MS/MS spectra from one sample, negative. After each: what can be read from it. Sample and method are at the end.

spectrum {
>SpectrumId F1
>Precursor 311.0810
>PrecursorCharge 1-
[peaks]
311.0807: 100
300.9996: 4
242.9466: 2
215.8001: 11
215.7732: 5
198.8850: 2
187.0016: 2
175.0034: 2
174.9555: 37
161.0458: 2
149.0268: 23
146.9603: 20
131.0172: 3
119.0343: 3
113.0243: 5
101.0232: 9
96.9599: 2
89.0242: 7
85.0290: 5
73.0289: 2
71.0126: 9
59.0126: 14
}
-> Losses from the precursor: C6H10O5 to 149.0268. No confident formula. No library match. Observed at 305 s. Collision energy 40.

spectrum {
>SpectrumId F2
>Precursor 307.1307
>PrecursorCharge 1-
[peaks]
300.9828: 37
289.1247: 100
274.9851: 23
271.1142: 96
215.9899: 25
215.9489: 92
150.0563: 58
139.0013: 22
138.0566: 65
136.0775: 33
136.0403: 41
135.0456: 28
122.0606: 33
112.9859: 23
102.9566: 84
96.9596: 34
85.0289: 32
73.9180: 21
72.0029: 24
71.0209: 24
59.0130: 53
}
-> No confident formula. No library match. The spectrum may be mixed. Observed at 305 s. Collision energy 40.

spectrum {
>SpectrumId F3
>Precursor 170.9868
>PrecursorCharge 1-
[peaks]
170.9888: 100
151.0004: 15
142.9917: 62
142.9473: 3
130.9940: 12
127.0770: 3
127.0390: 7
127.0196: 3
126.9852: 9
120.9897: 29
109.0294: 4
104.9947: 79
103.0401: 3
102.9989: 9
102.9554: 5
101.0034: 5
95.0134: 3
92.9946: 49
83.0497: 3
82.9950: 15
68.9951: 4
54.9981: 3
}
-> Losses from the precursor: CO to 142.9917. No confident formula. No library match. Observed at 305 s. Collision energy 40.

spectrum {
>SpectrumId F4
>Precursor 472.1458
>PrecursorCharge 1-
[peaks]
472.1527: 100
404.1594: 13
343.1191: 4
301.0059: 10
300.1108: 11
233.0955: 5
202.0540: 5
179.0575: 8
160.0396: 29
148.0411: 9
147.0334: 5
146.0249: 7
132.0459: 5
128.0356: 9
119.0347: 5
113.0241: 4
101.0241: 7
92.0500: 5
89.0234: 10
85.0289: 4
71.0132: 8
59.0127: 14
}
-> No confident formula. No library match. Observed at 305 s. Collision energy 40.

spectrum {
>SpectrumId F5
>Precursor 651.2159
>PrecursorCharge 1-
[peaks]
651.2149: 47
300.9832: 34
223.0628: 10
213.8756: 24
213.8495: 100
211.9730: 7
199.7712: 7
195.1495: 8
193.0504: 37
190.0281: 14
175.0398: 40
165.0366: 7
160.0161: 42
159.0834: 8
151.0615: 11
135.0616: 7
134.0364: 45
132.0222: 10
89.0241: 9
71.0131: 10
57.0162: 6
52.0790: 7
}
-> No confident formula. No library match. Observed at 305 s. Collision energy 40.

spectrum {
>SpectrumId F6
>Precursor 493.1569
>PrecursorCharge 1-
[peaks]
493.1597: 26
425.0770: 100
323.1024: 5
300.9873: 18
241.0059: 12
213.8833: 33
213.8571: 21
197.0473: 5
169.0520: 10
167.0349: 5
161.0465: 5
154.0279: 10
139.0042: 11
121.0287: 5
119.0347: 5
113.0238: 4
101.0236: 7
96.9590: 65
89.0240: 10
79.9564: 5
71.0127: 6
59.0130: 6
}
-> Composition C20H29O14-; not identified further. This scan alone may not settle the call. Much of the strong signal is not assigned to this ion. The spectrum may be mixed. Observed at 305 s. Collision energy 40.

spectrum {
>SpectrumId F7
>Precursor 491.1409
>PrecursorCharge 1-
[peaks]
331.8499: 5
308.7963: 5
301.0015: 17
225.1033: 5
214.7991: 63
209.0482: 14
193.0502: 6 "C10H9O4-"
167.0340: 100 "C8H7O4-"
161.0454: 7 "C6H9O5-"
152.0123: 13
149.1076: 5
123.0453: 21 "C7H7O2-"
113.0243: 10 "C5H5O3-"
101.0237: 7 "C4H5O3-"
89.0239: 10 "C3H5O3-"
78.8869: 5
71.0130: 13 "C3H3O2-"
59.0128: 9 "C2H3O2-"
}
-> Composition C20H27O14-; not identified further. This scan alone may not settle the call. Observed at 306 s. Collision energy 40.

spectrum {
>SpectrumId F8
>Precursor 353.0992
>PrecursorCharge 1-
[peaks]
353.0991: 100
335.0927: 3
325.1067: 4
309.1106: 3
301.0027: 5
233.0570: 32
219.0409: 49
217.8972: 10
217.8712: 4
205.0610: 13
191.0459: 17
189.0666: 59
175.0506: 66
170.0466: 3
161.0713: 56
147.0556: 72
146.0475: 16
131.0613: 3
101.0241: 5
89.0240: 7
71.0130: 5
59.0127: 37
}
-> Losses from the precursor: C6H10O5 to 191.0459. No confident formula. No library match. Observed at 306 s. Collision energy 40.

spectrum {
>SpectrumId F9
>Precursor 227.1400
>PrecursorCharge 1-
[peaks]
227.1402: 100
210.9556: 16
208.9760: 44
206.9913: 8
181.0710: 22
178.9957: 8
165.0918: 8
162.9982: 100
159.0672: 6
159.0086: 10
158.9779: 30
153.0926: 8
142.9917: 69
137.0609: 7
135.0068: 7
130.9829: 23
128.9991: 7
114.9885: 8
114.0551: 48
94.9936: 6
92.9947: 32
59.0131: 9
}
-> No confident formula. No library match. The spectrum may be mixed. Observed at 306 s. Collision energy 40.

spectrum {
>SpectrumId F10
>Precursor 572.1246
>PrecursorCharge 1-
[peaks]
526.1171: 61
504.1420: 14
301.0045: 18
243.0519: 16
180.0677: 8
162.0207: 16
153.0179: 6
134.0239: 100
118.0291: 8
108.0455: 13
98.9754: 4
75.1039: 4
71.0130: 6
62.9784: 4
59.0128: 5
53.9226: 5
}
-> Losses from the precursor: CH2O2 to 526.1171. No confident formula. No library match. Observed at 306 s. Collision energy 40.

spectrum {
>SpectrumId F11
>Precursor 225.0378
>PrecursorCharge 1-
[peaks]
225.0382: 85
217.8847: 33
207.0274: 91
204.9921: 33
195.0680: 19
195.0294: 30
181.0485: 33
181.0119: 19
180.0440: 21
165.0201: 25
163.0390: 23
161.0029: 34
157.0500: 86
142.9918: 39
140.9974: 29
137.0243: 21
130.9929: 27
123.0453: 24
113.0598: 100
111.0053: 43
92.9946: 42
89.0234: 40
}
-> Losses from the precursor: C5H8O4 to 92.9946. No confident formula. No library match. The spectrum may be mixed. Observed at 306 s. Collision energy 40.

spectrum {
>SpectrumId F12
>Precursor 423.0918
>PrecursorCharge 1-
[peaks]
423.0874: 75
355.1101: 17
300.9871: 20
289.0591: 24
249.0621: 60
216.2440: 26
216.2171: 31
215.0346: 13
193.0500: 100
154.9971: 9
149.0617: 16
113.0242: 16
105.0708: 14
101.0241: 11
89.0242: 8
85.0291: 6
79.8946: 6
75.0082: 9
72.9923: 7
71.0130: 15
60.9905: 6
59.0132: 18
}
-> Tentative composition C17H20NaO11-. Another ion of the same compound would help confirm this. Observed at 306 s. Collision energy 40.

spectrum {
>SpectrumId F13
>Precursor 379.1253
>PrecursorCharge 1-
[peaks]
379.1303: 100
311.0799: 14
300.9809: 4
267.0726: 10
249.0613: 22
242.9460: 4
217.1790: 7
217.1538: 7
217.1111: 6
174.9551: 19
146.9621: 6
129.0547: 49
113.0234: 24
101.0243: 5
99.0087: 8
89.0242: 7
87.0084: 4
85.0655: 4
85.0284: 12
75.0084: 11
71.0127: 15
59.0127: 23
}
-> No confident formula. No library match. Observed at 306 s. Collision energy 40.

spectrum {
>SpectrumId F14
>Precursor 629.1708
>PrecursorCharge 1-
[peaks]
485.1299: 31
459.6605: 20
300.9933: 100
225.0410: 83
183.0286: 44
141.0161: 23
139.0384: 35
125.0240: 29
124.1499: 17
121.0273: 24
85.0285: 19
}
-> Tentative composition C25H34NaO17-. Another ion of the same compound would help confirm this. Observed at 307 s. Collision energy 40.

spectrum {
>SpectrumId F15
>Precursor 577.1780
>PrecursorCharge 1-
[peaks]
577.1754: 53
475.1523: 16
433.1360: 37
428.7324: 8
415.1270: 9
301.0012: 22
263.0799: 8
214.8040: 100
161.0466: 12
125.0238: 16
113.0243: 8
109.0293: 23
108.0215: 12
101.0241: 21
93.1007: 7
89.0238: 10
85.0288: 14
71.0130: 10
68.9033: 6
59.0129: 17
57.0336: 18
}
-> Tentative composition C24H33O16-. Observed at 307 s. Collision energy 40.

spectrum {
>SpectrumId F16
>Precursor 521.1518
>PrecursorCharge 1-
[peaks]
495.7139: 6
365.8150: 6
314.7281: 5
301.0120: 9
300.9720: 10
197.0848: 6
197.0453: 100 "C9H9O5-"
182.0220: 30
179.0571: 7
166.9988: 11
161.0457: 8
153.0564: 17
153.0199: 5
123.0091: 7
121.0294: 11 "C7H5O2-"
113.0241: 7 "C5H5O3-"
112.9856: 6
101.0241: 11 "C4H5O3-"
100.9125: 6
89.0238: 10 "C3H5O3-"
71.0133: 12 "C3H3O2-"
59.0130: 7 "C2H3O2-"
}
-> Tentative composition C21H29O15-. This scan alone may not settle the call. Observed at 307 s. Collision energy 40.

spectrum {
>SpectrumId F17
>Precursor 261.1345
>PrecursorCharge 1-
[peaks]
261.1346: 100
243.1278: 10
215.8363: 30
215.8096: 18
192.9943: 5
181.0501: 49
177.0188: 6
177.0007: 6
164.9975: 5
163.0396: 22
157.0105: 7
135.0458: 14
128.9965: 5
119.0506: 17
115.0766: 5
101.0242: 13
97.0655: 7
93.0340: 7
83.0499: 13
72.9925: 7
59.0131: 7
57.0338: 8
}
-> No confident formula. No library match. The spectrum may be mixed. Observed at 307 s. Collision energy 40.

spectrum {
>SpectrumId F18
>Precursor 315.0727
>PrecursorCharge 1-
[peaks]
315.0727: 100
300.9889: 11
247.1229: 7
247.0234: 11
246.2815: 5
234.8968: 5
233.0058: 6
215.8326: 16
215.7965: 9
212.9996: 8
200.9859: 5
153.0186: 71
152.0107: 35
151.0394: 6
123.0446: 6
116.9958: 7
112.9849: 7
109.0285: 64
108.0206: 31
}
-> Losses from the precursor: C6H10O5 to 153.0186. Candidate ion formulas, none certain: C13H15O9- 0.94. Assuming C13H15O9-: fragment formulas: 247.0234 C12H7O6-, 153.0186 C7H5O4-, 151.0394 C8H7O3-, 123.0446 C7H7O2-, 109.0285 C6H5O2-. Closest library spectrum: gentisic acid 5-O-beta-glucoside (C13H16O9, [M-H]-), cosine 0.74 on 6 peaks; too weak to name it. Observed at 307 s. Collision energy 40.

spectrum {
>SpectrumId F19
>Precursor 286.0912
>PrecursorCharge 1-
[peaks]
286.0921: 16 "C10H17NNaO7- precursor"
240.0852: 10
218.1031: 100
218.0689: 2
146.0814: 41 "C6H12NO3- loss of C4H5NaO4"
138.0178: 4
99.0445: 2
88.0392: 72 "C3H6NO2- loss of C7H11NaO5"
71.0490: 6 "C4H7O-"
71.0128: 7 "C3H3O2-"
}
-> Composition C10H17NNaO7-; not identified further. Another ion of the same compound would help confirm this. Observed at 307 s. Collision energy 40.

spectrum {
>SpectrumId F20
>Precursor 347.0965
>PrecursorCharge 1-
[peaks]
347.0984: 25
345.0847: 5
301.0903: 53
301.0097: 4
300.9793: 4
279.1086: 100
279.0553: 4
199.0608: 5 "C9H11O5- loss of C3H9NaO5"
179.0579: 12
161.0457: 4
157.0491: 4 "C7H9O4- loss of C5H11NaO6"
128.0348: 5
119.0341: 16 "C4H7O4-"
117.0546: 23 "C5H9O3-"
113.0246: 15 "C5H5O3-"
101.0244: 15 "C4H5O3-"
99.0442: 19 "C5H7O2-"
89.0233: 29 "C3H5O3-"
88.0402: 5
85.0293: 6 "C4H5O2-"
71.0125: 18 "C3H3O2-"
59.0126: 48 "C2H3O2-"
}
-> Tentative composition C12H20NaO10-. Another ion of the same compound would help confirm this. Observed at 307 s. Collision energy 40.

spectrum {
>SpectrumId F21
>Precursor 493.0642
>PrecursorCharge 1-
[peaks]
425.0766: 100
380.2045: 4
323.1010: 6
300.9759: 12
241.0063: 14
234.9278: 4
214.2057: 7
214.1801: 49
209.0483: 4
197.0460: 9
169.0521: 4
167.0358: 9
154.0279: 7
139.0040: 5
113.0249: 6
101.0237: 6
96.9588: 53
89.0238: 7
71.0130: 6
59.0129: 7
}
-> No confident formula. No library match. Observed at 307 s. Collision energy 40.

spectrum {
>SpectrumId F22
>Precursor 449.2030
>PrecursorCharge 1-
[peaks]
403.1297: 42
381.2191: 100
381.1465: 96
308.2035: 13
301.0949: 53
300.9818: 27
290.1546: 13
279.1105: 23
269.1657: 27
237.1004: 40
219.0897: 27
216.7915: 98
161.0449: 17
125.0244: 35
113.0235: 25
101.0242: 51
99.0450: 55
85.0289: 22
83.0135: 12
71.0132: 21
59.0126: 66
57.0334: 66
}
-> Ion C20H33O11-, likely [M-H]- of C20H34O11; structure open. The spectrum may be mixed. Observed at 307 s. Collision energy 40.

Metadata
Source: Triticum aestivum
Acquired on: Thermo Q Exactive HF-X Orbitrap
Extract: 80% methanol
Material: grain
Method: negative polarity, C18
Strain: Zhengmai 7698
Sample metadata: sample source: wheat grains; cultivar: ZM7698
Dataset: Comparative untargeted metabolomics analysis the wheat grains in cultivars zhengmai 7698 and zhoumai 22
